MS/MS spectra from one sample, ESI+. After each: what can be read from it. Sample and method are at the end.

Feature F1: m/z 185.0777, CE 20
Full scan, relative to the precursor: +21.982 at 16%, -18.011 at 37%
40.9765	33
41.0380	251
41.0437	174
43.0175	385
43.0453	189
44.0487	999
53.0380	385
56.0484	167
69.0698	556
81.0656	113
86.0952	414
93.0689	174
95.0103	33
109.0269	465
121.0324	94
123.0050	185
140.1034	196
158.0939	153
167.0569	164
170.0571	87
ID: By mass alone: 69.0698 C5H9+, 56.0484 C3H6N+, 44.0487 C2H6N+, 43.0175 C2H3O+, 41.0380 C3H5+. No formula scored well. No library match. tR 405 s.

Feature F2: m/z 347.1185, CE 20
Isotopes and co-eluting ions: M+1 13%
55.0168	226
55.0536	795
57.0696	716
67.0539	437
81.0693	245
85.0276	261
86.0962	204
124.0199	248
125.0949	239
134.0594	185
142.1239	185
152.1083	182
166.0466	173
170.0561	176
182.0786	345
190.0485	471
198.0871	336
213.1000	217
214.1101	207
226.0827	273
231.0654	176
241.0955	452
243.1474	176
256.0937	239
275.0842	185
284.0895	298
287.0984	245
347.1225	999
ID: Neutral losses: C2H4O2 to 287.0984. By mass alone: 86.0962 C5H12N+, 57.0696 C4H9+, 55.0536 C4H7+, 55.0168 C3H3O+. Often a marker: 86.0962 (leucine or isoleucine immonium); isomers are possible. No formula scored well. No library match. tR 405 s.

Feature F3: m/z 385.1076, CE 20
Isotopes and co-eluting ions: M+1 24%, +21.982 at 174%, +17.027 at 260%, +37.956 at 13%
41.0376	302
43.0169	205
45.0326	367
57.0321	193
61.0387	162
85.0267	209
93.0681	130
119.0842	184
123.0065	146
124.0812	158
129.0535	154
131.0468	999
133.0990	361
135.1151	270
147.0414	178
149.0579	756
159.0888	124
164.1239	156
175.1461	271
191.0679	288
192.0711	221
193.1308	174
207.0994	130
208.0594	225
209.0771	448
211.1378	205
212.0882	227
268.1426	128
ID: Neutral losses: C6H8O6 to 209.0771. By mass alone: 57.0321 C3H5O+, 45.0326 C2H5O+, 43.0169 C2H3O+, 41.0376 C3H5+. No formula scored well. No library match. tR 405 s.

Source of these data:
Sample origin: Homo sapiens
Instrument: Bruker TIMS tof MS
Material: urine
Extract: untreated raw urine
Run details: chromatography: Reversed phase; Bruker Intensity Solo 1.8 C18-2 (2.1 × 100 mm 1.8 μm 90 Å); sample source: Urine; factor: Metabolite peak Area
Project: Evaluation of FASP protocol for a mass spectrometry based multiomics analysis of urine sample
